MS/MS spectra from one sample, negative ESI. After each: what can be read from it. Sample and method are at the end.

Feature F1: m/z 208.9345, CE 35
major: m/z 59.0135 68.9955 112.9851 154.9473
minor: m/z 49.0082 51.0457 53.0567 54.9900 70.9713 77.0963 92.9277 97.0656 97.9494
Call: Not annotated. It comes off at 583 s.

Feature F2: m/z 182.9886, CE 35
major: m/z 68.9955 [CF3-] 112.9853 [C2F3O2-]
Call: The ion is C3HF6O2-. Likely class: Organooxygen compounds. This scan alone may not settle the call. It comes off at 581 s.

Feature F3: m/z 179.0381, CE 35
major: m/z 59.0136 [C2H3O2-]
minor: m/z 61.9881 78.9588 96.9694
Call: C6H11O4S-; most likely C6H12O4S as [M-H]-. No structure assigned. This scan alone may not settle the call. It comes off at 586 s.

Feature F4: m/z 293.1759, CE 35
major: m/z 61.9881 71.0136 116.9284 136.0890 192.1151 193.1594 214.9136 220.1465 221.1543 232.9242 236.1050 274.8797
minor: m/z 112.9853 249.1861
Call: Mass differences fit CO2 to 249.1861. Tentative formulas, best first: C17H25O4- (score 0.82, explains 59%). Assuming C17H25O4-: fragments: 249.1861 C16H25O2-, 221.1543 C14H21O2-, 193.1594 C13H21O-, 71.0136 C3H3O2-. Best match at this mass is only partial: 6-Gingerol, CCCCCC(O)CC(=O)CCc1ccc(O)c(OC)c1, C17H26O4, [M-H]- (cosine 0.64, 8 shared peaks). It comes off at 583 s.

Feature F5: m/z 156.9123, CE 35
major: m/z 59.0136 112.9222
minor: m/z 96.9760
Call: Not annotated. The spectrum may be mixed. It comes off at 584 s.

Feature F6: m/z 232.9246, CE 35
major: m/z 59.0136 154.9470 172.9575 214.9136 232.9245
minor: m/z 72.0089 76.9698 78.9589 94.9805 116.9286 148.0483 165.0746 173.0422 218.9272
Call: Likely inorganic or metal-containing ion. It comes off at 583 s.

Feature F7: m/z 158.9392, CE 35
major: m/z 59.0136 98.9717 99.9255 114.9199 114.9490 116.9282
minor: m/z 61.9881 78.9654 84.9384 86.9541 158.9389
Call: Likely inorganic or metal-containing ion. It comes off at 584 s.

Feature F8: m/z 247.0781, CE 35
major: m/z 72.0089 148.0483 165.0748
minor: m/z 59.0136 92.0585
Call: Low-mass fragments fit 59.0136 C2H3O2-. It comes off at 584 s.

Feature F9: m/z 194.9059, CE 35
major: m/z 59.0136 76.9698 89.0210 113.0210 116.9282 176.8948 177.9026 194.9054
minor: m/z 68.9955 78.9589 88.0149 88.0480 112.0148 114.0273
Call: Probably not a sample metabolite as such: iron adduct ion, FeC2H3O5S-. It comes off at 582 s.

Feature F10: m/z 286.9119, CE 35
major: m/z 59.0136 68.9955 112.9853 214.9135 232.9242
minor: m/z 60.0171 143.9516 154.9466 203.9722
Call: Likely inorganic or metal-containing ion. It comes off at 585 s.

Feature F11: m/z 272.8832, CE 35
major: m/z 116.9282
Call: Likely inorganic or metal-containing ion. This scan alone may not settle the call. It comes off at 582 s.

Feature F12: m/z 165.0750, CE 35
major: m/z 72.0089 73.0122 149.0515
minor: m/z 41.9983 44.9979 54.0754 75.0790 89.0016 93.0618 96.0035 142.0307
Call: The ion is C9H10NO2-. The selected precursor is its M+1 isotope peak. It comes off at 585 s.

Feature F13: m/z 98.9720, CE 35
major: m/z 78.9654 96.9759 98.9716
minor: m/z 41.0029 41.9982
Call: Likely inorganic or metal-containing ion. It comes off at 584 s.

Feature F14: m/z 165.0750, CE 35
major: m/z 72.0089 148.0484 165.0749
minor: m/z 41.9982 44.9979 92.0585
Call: [M-H]- of C9H11NO2, probably Phenylalanine, NC(Cc1ccccc1)C(=O)O. Likely class: Carboxylic acids and derivatives. The selected precursor is its M+1 isotope peak. It comes off at 585 s.

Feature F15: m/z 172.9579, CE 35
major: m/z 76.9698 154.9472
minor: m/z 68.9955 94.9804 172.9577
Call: Likely inorganic or metal-containing ion. It comes off at 586 s.

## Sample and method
Organism or sample type: Homo sapiens
Mass spectrometer: Thermo Orbitrap Fusion Lumos Tribrid
Preparation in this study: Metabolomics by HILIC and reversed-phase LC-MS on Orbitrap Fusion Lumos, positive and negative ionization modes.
Run details: method: HILIC negative mode; health: leukemia, short-term responder to CD19 CAR T therapy; treatment: rapamycin (mTOR inhibitor); material: CAR-T cells; outcome: Short term responders
Dataset: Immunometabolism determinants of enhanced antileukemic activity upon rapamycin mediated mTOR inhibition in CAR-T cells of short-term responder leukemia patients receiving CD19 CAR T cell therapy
